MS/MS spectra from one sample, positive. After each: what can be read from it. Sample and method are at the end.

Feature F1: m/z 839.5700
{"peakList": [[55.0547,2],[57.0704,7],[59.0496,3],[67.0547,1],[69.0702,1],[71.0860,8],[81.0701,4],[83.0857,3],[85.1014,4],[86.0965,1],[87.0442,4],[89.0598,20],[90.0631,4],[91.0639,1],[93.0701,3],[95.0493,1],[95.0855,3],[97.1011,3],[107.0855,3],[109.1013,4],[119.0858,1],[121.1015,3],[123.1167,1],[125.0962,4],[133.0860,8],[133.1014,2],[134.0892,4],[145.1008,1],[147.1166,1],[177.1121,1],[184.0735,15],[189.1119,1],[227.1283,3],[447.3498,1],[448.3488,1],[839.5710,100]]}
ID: Small ions: 147.1166 C11H15+, 133.1014 C10H13+, 123.1167 C9H15+, 119.0858 C9H11+, 109.1013 C8H13+, 107.0855 C8H11+, 97.1011 C7H13+, 95.0855 C7H11+, 95.0493 C6H7O+, 93.0701 C7H9+, 89.0598 C4H9O2+, 87.0442 C4H7O2+, 86.0965 C5H12N+, 85.1014 C6H13+, 83.0857 C6H11+, 81.0701 C6H9+, 71.0860 C5H11+, 69.0702 C5H9+, 67.0547 C5H7+, 59.0496 C3H7O+, 57.0704 C4H9+, 55.0547 C4H7+. RT 5.5 min.

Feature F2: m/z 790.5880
{"peakList": [[57.0704,7,"C4H9+"],[71.0858,7,"C5H11+"],[85.1013,5,"C6H13+"],[87.0442,13,"C4H7O2+"],[89.0598,100,"C4H9O2+"],[131.0703,4,"C6H11O3+"],[133.0859,58,"C6H13O3+"],[177.1122,15,"C8H17O4+"]]}
ID: Ion C39H84NO14+, likely [M+NH4]+ of C39H80O14; structure open. Class: Organooxygen compounds. Estimated probability 0.75. RT 5.5 min.
Chance of each structure for C39H80O14 [M+NH4]+: CCCCCCCCCCCCCOCCOCCOCCOCCOCCOCCOCCOCCOCCOCCOCCOCCOCCO, p=0.30 | CCCCCCCCCCCC(C)OCCOCCOCCOCCOCCOCCOCCOCCOCCOCCOCCOCCOCCO (in silico), p=0.04 | CC(C)CCCCCCCCCCOCCOCCOCCOCCOCCOCCOCCOCCOCCOCCOCCOCCOCCO, p=0.04 | none of these, p=0.62

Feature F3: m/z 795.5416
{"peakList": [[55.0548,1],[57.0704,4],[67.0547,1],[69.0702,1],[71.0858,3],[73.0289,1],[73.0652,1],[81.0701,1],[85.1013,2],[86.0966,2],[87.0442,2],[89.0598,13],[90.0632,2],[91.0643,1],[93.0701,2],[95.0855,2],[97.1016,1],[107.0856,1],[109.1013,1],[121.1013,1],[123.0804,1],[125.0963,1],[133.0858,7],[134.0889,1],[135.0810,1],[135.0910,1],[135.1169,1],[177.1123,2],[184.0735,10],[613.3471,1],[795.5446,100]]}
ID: Small ions: 135.1169 C10H15+, 135.0910 C8H11N2+, 109.1013 C8H13+, 107.0856 C8H11+, 97.1016 C7H13+, 95.0855 C7H11+, 93.0701 C7H9+, 89.0598 C4H9O2+, 87.0442 C4H7O2+, 86.0966 C5H12N+, 85.1013 C6H13+, 81.0701 C6H9+, 73.0652 C4H9O+, 73.0289 C3H5O2+, 71.0858 C5H11+, 69.0702 C5H9+, 57.0704 C4H9+, 55.0548 C4H7+. RT 5.5 min.

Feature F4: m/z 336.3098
{"peakList": [[57.0704,27,"C4H9+"],[71.0858,24,"C5H11+"],[85.1013,17,"C6H13+"],[89.0598,100],[107.0703,6,"C4H11O3+"],[133.0859,25],[151.0966,57,"C6H15O4+"],[319.2840,14,"C18H39O4+ (NH3 lost)"]]}
ID: [M+NH4]+ of C18H38O4; probably Triethylene Glycol Monododecyl Ether, CCCCCCCCCCCCOCCOCCOCCO or a near isomer. Class: Organooxygen compounds. Estimated probability 0.71. RT 5.5 min.
Chance of each structure for C18H38O4 [M+NH4]+: Triethylene Glycol Monododecyl Ether, CCCCCCCCCCCCOCCOCCOCCO, p=0.71 | 2-[2-[2-(10-methylundecoxy)ethoxy]ethoxy]ethanol, CC(C)CCCCCCCCCOCCOCCOCCO, p=0.06 | 2-[2-[2-(3-methylundecoxy)ethoxy]ethoxy]ethanol, CCCCCCCCC(C)CCOCCOCCOCCO, p=0.05 | 2-[2-[2-(9-methylundecoxy)ethoxy]ethoxy]ethanol, CCC(C)CCCCCCCCOCCOCCOCCO, p=0.04 | 2-[2-[2-(5-methylundecoxy)ethoxy]ethoxy]ethanol, CCCCCCC(C)CCCCOCCOCCOCCO, p=0.03 | none of these, p=0.11

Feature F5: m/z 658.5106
{"peakList": [[57.0704,11,"C4H9+"],[71.0859,12,"C5H11+"],[85.1013,8,"C6H13+"],[87.0442,8,"C4H7O2+"],[89.0598,100,"C4H9O2+"],[133.0859,56,"C6H13O3+"],[177.1122,16,"C8H17O4+"],[459.2804,5,"C20H43O11+"]]}
ID: Tentatively C13-Alcohol-10-ethoxylate, CCCCCCCCCCCCCOCCOCCOCCOCCOCCOCCOCCOCCOCCOCCO or a related isomer (C33H68O11, [M+NH4]+). Class: Organooxygen compounds. Estimated probability 0.52. RT 5.5 min.
Chance of each structure for C33H68O11 [M+NH4]+: C13-Alcohol-10-ethoxylate, CCCCCCCCCCCCCOCCOCCOCCOCCOCCOCCOCCOCCOCCOCCO, p=0.38 | CC(C)CCCCCCCCCCOCCOCCOCCOCCOCCOCCOCCOCCOCCOCCO, p=0.04 | none of these, p=0.58

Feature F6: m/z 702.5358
{"peakList": [[57.0704,5,"C4H9+"],[71.0859,5,"C5H11+"],[85.1013,4,"C6H13+"],[87.0442,9,"C4H7O2+"],[89.0598,100,"C4H9O2+"],[133.0860,58,"C6H13O3+"],[177.1122,17,"C8H17O4+"]]}
ID: Ion formula probably C35H76NO12+. Estimated probability 0.58. RT 5.5 min.
Chance of each structure for C35H72O12 [M+NH4]+: CCCCCCCCCCCCCOCCOCCOCCOCCOCCOCCOCCOCCOCCOCCOCCO, p=0.41 | none of these, p=0.59

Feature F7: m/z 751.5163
{"peakList": [[55.0549,1,"C4H7+"],[57.0704,5,"C4H9+"],[59.0497,1,"C3H7O+"],[67.0547,1,"C5H7+"],[69.0703,1,"C5H9+"],[71.0859,4,"C5H11+"],[81.0702,1,"C6H9+"],[83.0858,1,"C6H11+"],[85.1014,3,"C6H13+"],[87.0443,3,"C4H7O2+"],[89.0598,11,"C4H9O2+"],[90.0632,1],[95.0856,1,"C7H11+"],[97.1014,1,"C7H13+"],[107.0855,1,"C8H11+"],[109.1014,1,"C8H13+"],[117.0914,1,"C6H13O2+"],[125.0962,1],[133.0861,5,"C6H13O3+"],[134.0898,1],[135.1167,1,"C10H15+"],[177.1126,1,"C8H17O4+"],[184.0733,3,"C9H12O4+•"],[227.1280,1,"C12H19O4+"],[242.2847,1],[447.3492,1],[751.5186,100,"precursor"]]}
ID: Ion formula probably C37H76NaO13+. Another ion of the same compound would help confirm this. Estimated probability 0.73. RT 5.5 min.

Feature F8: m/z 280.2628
{"peakList": [[55.0548,26,"C4H7+"],[57.0704,20,"C4H9+"],[67.0546,37,"C5H7+"],[69.0702,63,"C5H9+"],[81.0701,80,"C6H9+"],[83.0857,60,"C6H11+"],[93.0700,17,"C7H9+"],[95.0856,93,"C7H11+"],[97.0649,13,"C6H9O+"],[97.1013,48,"C7H13+"],[100.0757,18,"C5H10NO+"],[107.0856,19,"C8H11+"],[109.1013,70,"C8H13+"],[111.0805,13,"C7H11O+"],[111.1169,15,"C8H15+"],[114.0914,20,"C6H12NO+"],[119.0855,15,"C9H11+"],[121.1012,28],[123.1169,38,"C9H15+"],[128.1070,15,"C7H14NO+"],[133.1012,23,"C10H13+"],[135.1168,27,"C10H15+"],[137.1325,20,"C10H17+"],[142.1228,13,"C8H16NO+"],[147.1168,22,"C11H15+"],[149.1326,26,"C11H17+"],[151.1481,15,"C11H19+"],[161.1327,19],[163.1482,21,"C12H19+"],[165.1639,17,"C12H21+"],[175.1483,16],[179.1795,12,"C13H23+"],[189.1640,12],[245.2264,63,"C18H29+ (H2O + NH3 lost)"],[263.2368,100,"C18H31O+ (NH3 lost)"],[280.2631,66,"precursor"]]}
ID: A weak lead: FA 18:2 amide, C18H33NO, [M+H]+. Estimated probability 0.56. RT 5.5 min.

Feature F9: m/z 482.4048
{"peakList": [[57.0704,10,"C4H9+"],[71.0858,10,"C5H11+"],[85.1013,8,"C6H13+"],[89.0598,100],[133.0859,58],[177.1122,16],[283.1747,37,"C12H27O7+"]]}
ID: Ion C25H56NO7+, likely [M+NH4]+ of C25H52O7; structure open. Class: Organooxygen compounds. Estimated probability 0.88. RT 5.5 min.
Chance of each structure for C25H52O7 [M+NH4]+: CCCCCCCCCCCCCOCCOCCOCCOCCOCCOCCO, p=0.27 | CCCCCCCCCCCC(C)OCCOCCOCCOCCOCCOCCO (in silico), p=0.08 | none of these, p=0.65

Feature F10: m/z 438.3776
{"peakList": [[57.0704,13,"C4H9+"],[71.0858,13,"C5H11+"],[85.1013,9,"C6H13+"],[89.0598,100],[133.0859,62],[151.0965,6,"C6H15O4+"],[177.1122,11],[195.1226,5,"C8H19O5+"],[239.1490,57,"C10H23O6+"]]}
ID: Ion C23H52NO6+, likely [M+NH4]+ of C23H48O6; structure open. Class: Organooxygen compounds. Estimated probability 0.90. RT 5.6 min.
Chance of each structure for C23H48O6 [M+NH4]+: 2-[2-[2-[2-(2-tridecoxyethoxy)ethoxy]ethoxy]ethoxy]ethanol, CCCCCCCCCCCCCOCCOCCOCCOCCOCCO, p=0.13 | CCCCCCCCCCCC(C)OCCOCCOCCOCCOCCO (in silico), p=0.08 | CCCCCCCC(CCCCC)OCCOCCOCCOCCOCCO, p=0.03 | none of these, p=0.76

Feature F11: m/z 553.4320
{"peakList": [[57.0704,10,"C4H9+"],[71.0859,9,"C5H11+"],[85.1013,6,"C6H13+"],[87.0442,5,"C4H7O2+"],[89.0598,100,"C4H9O2+"],[133.0860,51,"C6H13O3+"],[177.1122,12,"C8H17O4+"],[255.2317,4,"C16H31O2+"]]}
ID: Ion C29H61O9+, likely [M+H]+ of C29H60O9; structure open. Estimated probability 0.82. RT 5.6 min.
Chance of each structure for C29H60O9 [M+H]+: CCCCCCCCCCCC(C)OCCOCCOCCOCCOCCOCCOCCOCCO, p=0.14 | CCCCCCCCCCCCCOCCOCCOCCOCCOCCOCCOCCOCCO, p=0.11 | none of these, p=0.75

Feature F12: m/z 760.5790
{"peakList": [[57.0704,56,"C4H9+"],[59.0496,5,"C3H7O+"],[69.0702,7,"C5H9+"],[71.0859,54,"C5H11+"],[73.0651,9,"C4H9O+"],[83.0857,4,"C6H11+"],[85.1013,41,"C6H13+"],[87.0442,13,"C4H7O2+"],[87.0806,5,"C5H11O+"],[89.0598,100,"C4H9O2+"],[97.1013,9,"C7H13+"],[99.1169,7,"C7H15+"],[111.1169,7,"C8H15+"],[113.1326,4,"C8H17+"],[117.0910,8,"C6H13O2+"],[131.1067,8,"C7H15O2+"],[133.0860,34,"C6H13O3+"],[177.1122,11,"C8H17O4+"],[184.0734,25,"C9H12O4+•"],[257.2474,7,"C16H33O2+"],[301.2734,5,"C18H37O3+"]]}
ID: Tentatively CCCCCCCCCCCCCCOCCOCCOCCOCCOCCOCCOCCOCCOCCOCCOCCOCCO or a related isomer (C38H78O13, [M+NH4]+). Class: Organooxygen compounds. Estimated probability 0.51. RT 5.6 min.
Chance of each structure for C38H78O13 [M+NH4]+: CCCCCCCCCCCCCCOCCOCCOCCOCCOCCOCCOCCOCCOCCOCCOCCOCCO, p=0.51 | none of these, p=0.49

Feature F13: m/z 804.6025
{"peakList": [[57.0704,48,"C4H9+"],[59.0496,6,"C3H7O+"],[69.0703,7,"C5H9+"],[71.0859,48,"C5H11+"],[73.0651,7,"C4H9O+"],[85.1013,36,"C6H13+"],[87.0442,13,"C4H7O2+"],[87.0805,6,"C5H11O+"],[89.0598,100,"C4H9O2+"],[97.1013,7,"C7H13+"],[99.1168,6,"C7H15+"],[103.0754,6,"C5H11O2+"],[111.1169,5,"C8H15+"],[117.0910,6,"C6H13O2+"],[131.1067,7,"C7H15O2+"],[133.0860,37,"C6H13O3+"],[177.1122,11,"C8H17O4+"],[257.2473,6,"C16H33O2+"]]}
ID: Tentatively CCCCCCCCCCCCCCOCCOCCOCCOCCOCCOCCOCCOCCOCCOCCOCCOCCOCCO or a related isomer (C40H82O14, [M+NH4]+). Class: Organooxygen compounds. Estimated probability 0.51. RT 5.6 min.
Chance of each structure for C40H82O14 [M+NH4]+: CCCCCCCCCCCCCCOCCOCCOCCOCCOCCOCCOCCOCCOCCOCCOCCOCCOCCO, p=0.51 | none of these, p=0.49

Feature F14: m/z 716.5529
{"peakList": [[57.0704,54,"C4H9+"],[59.0496,5,"C3H7O+"],[69.0702,7,"C5H9+"],[71.0859,54,"C5H11+"],[73.0651,8,"C4H9O+"],[83.0857,4,"C6H11+"],[85.1013,43,"C6H13+"],[87.0441,11,"C4H7O2+"],[87.0805,6,"C5H11O+"],[89.0597,100,"C4H9O2+"],[97.1012,10,"C7H13+"],[99.1168,8,"C7H15+"],[103.0754,5,"C5H11O2+"],[111.1168,8,"C8H15+"],[113.1324,4,"C8H17+"],[117.0910,7,"C6H13O2+"],[131.1067,9,"C7H15O2+"],[133.0859,35,"C6H13O3+"],[169.1952,4,"C12H25+"],[177.1122,11,"C8H17O4+"],[257.2473,8,"C16H33O2+"],[301.2732,5,"C18H37O3+"]]}
ID: Tentatively CCCCCCCCCCCCCCOCCOCCOCCOCCOCCOCCOCCOCCOCCOCCOCCO or a related isomer (C36H74O12, [M+NH4]+). Class: Organooxygen compounds. Estimated probability 0.55. RT 5.6 min.
Chance of each structure for C36H74O12 [M+NH4]+: CCCCCCCCCCCCCCOCCOCCOCCOCCOCCOCCOCCOCCOCCOCCOCCO, p=0.55 | none of these, p=0.45

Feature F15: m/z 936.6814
{"peakList": [[57.0704,28,"C4H9+"],[59.0496,7,"C3H7O+"],[71.0858,26,"C5H11+"],[73.0651,5,"C4H9O+"],[85.1013,17,"C6H13+"],[87.0441,20,"C4H7O2+"],[89.0598,100,"C4H9O2+"],[103.0754,6,"C5H11O2+"],[131.0703,5,"C6H11O3+"],[133.0859,54,"C6H13O3+"],[177.1122,15,"C8H17O4+"]]}
ID: Tentatively CCCCCCCCCCCCCCOCCOCCOCCOCCOCCOCCOCCOCCOCCOCCOCCOCCOCCOCCOCCOCCO or a related isomer (C46H94O17, [M+NH4]+). Class: Organooxygen compounds. Estimated probability 0.52. RT 5.6 min.
Chance of each structure for C46H94O17 [M+NH4]+: CCCCCCCCCCCCCCOCCOCCOCCOCCOCCOCCOCCOCCOCCOCCOCCOCCOCCOCCOCCOCCO, p=0.41 | none of these, p=0.59

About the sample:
Species: Homo sapiens
Instrument: Q Exactive
Sample: method: C18 positive ESI, Q Exactive; material: anal region; extract: ethanol-water (9:1); clinical group: healthy
Title: Amerindians UrbanizationGradient
